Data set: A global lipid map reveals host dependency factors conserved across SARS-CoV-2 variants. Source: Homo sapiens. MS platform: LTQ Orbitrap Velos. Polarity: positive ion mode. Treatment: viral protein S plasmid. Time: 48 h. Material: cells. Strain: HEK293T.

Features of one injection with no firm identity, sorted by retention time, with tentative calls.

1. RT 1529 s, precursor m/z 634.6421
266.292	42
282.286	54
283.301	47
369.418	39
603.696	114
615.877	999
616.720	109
Best ion formula, uncertain: C42H82NO2+. The selected precursor is its M+2 isotope peak.

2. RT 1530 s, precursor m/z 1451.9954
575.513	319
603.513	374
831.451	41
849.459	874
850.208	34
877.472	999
Best ion formula, uncertain: C79H146NaO17P2+. A better scan would help confirm this. Some main peaks are unassigned, so the spectrum may be mixed.

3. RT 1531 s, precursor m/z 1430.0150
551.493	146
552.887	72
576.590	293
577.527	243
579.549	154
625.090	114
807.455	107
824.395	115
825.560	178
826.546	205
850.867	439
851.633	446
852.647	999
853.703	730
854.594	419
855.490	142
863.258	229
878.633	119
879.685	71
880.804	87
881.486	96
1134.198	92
Best ion formula, uncertain: C79H147O17P2+. Another ion of the same compound would help confirm this. Some main peaks are unassigned, so the spectrum may be mixed.

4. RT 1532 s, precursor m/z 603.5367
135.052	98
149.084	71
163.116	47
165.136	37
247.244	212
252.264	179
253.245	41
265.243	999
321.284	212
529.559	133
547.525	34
Best ion formula, uncertain: C39H71O4+. Some main peaks are unassigned, so the spectrum may be mixed.

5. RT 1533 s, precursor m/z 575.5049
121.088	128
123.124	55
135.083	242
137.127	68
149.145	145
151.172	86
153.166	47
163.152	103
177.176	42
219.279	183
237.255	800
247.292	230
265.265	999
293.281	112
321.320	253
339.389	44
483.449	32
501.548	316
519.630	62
Best ion formula, uncertain: C37H67O4+. A better scan would help confirm this. Some main peaks are unassigned, so the spectrum may be mixed.

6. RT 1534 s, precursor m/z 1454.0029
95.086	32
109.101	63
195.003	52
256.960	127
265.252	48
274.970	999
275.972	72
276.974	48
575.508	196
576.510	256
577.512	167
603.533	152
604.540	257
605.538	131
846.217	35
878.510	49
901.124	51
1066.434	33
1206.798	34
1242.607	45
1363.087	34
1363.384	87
Best ion formula, uncertain: C79H146NaO17P2+. The selected precursor is its M+2 isotope peak.

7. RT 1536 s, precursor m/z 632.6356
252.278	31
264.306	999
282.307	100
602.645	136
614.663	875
Best ion formula, uncertain: C42H82NO2+. A better scan would help confirm this. Some main peaks are unassigned, so the spectrum may be mixed.

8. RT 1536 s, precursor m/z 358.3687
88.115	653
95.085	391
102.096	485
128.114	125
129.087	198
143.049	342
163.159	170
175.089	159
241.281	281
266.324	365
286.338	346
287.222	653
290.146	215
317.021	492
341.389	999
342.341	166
Best ion formula, uncertain: C22H48NO2+. Some main peaks are unassigned, so the spectrum may be mixed.
